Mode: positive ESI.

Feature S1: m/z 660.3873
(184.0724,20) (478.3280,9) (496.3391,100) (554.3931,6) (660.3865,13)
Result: Formula candidates: C33H59NO10P+ (89% of fragment height). It comes off at 1.6 min.

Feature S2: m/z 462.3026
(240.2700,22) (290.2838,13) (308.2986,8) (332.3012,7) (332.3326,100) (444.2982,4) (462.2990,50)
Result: Formula candidates: C27H44NO3S+ (68% of fragment height). It comes off at 1.7 min.

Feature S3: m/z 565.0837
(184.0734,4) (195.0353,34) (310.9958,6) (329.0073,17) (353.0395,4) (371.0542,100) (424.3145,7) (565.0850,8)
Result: Formula candidates: C16H27N2O16P2+ (75% of fragment height). It comes off at 1.8 min.

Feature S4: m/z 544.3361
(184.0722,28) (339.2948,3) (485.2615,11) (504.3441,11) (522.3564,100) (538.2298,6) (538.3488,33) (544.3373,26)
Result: The ion is C26H52NNaO7P+. This scan alone may not settle the call. Much of the strong signal is not assigned to this ion. It comes off at 1.9 min.

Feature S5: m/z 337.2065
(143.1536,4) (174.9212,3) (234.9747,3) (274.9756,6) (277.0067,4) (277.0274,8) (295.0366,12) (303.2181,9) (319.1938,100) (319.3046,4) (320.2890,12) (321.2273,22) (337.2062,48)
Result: Formula candidates: C17H29N4OS+ (29% of fragment height). It comes off at 1.9 min.

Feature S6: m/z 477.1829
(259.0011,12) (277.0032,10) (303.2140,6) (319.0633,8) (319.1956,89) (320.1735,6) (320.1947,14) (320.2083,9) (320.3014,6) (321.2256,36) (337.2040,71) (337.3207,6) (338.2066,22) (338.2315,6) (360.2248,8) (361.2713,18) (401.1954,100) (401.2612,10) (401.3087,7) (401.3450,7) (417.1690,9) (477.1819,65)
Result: No annotation. It comes off at 1.9 min.

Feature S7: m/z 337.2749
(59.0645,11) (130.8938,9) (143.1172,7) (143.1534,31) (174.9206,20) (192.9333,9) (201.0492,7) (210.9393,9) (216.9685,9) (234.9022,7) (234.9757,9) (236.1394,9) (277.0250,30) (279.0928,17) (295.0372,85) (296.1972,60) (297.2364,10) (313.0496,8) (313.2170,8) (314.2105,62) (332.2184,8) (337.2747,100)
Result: Tentative composition C21H37O3+. This scan alone may not settle the call. Much of the strong signal is not assigned to this ion. It comes off at 2.2 min.

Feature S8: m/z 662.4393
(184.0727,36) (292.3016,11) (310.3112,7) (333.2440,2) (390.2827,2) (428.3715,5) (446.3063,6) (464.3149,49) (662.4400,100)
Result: C34H65NO9P+; most likely C34H66NO10P as [M+H-H2O]+. No structure assigned. It comes off at 2.2 min.
Peak assignments: 662.4400 precursor; 464.3149 C23H47NO6P+ (C11H18O3 lost); 428.3715 C25H50NO4+; 310.3112 C20H40NO+; 292.3016 C20H38N+; 184.0727 C5H15NO4P+

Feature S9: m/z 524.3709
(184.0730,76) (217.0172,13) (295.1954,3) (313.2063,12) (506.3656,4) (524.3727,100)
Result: The ion is C26H55NO7P+. Class: Glycerophospholipids. This scan alone may not settle the call. It comes off at 2.3 min.
Peak assignments: 524.3727 precursor; 184.0730 C5H15NO4P+

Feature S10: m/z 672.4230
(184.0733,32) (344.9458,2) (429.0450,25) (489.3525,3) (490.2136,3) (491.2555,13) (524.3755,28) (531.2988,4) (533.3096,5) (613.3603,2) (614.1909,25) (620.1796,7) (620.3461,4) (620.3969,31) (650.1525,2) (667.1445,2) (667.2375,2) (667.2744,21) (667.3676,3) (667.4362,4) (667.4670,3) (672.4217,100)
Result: Tentative composition C33H64NNaO9P+. Another ion of the same compound would help confirm this. It comes off at 2.3 min.

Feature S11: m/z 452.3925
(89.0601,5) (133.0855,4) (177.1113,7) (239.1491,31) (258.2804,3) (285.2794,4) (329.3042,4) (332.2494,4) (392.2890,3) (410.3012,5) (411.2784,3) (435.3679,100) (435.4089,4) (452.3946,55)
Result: Tentatively CCCCCCCCCCCCCCOCCOCCOCCOCCOCCO or a related isomer (C24H50O6, [M+NH4]+). It comes off at 2.7 min.
Possible structures for C24H50O6 [M+NH4]+ (probability): 0.62 CCCCCCCCCCCCCCOCCOCCOCCOCCOCCO; 0.38 none of these
Peak assignments: 452.3946 precursor; 435.3679 C24H51O6+ (NH3 lost); 239.1491 C10H23O6+

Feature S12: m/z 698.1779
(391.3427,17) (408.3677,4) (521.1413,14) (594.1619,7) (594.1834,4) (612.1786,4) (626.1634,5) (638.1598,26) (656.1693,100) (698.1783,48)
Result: Precursor loses C2H2O to 656.1693, C2H4O2 to 638.1598. It comes off at 2.8 min.

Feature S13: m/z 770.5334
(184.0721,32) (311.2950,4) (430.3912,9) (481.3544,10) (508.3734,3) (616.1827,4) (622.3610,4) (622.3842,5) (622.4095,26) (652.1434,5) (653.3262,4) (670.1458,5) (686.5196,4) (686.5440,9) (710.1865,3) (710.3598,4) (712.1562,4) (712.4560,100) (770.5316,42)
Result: Tentative composition C42H77NO9P+. It comes off at 2.8 min.
Peak assignments: 770.5316 precursor; 712.4560 C38H67NO9P+ (C4H10 lost); 622.4095 C31H61NO9P+ (C11H16 lost); 481.3544 C28H49O6+; 430.3912 C25H52NO4+

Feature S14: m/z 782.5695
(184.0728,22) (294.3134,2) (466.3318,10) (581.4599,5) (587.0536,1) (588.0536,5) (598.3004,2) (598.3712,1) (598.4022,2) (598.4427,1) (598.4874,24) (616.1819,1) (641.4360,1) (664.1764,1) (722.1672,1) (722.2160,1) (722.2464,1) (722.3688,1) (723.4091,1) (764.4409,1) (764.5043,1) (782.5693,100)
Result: Probably PC 36:4, C44H80NO8P, as [M+H]+. It comes off at 3.0 min.
Peak assignments: 782.5693 precursor; 581.4599 C34H64NO4P+•; 466.3318 C23H49NO6P+; 184.0728 C5H15NO4P+

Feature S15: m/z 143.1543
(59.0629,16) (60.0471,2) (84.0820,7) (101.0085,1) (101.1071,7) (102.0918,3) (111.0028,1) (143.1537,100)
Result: Tentative composition C8H19N2+. The call may need more than this one scan. It comes off at 3.0 min.

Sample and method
Organism or sample type: Rattus norvegicus
Preparation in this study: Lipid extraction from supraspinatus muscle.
Sample metadata: setting: right shoulder; material: supraspinatus muscle; time: 30 days after surgery; health: rotator cuff tear
Title: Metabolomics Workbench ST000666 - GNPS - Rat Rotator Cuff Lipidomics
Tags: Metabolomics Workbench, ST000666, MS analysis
